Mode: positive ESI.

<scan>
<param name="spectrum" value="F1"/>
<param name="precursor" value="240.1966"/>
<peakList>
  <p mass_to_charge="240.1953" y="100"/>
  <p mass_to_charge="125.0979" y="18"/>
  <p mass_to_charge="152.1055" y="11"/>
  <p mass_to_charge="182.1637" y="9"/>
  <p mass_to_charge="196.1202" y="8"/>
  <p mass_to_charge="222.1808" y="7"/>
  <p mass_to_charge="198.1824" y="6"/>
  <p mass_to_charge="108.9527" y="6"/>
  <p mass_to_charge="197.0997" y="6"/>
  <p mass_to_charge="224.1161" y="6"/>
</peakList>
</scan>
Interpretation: Ion formula probably C14H26NO2+. This scan alone may not settle the call. Eluted at 13.4 min.

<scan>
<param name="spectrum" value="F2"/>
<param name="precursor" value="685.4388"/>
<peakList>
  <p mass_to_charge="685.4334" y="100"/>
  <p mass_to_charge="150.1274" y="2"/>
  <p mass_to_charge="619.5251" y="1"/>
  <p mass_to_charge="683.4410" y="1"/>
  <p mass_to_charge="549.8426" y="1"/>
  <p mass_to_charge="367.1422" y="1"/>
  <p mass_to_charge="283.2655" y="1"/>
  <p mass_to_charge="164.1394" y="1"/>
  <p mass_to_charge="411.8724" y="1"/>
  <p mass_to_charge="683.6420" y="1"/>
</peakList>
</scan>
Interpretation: Composition C42H63NaO4P+; not identified further. Another ion of the same compound would help confirm this. Eluted at 13.4 min.

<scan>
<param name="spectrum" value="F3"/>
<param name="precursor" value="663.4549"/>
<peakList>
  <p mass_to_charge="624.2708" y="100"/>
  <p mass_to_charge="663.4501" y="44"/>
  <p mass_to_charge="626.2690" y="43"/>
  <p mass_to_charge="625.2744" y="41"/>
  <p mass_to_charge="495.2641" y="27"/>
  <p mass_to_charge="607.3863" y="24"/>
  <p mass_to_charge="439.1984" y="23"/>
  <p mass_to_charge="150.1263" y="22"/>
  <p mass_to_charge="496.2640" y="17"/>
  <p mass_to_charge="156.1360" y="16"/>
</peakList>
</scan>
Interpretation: Composition C42H64O4P+; not identified further. This scan alone may not settle the call. Some main peaks are unassigned, so the spectrum may be mixed. Eluted at 13.4 min.

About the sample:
Organism or sample type: Streptococcus sobrinus
Instrument: maXis
Material: biofilm extract
Title: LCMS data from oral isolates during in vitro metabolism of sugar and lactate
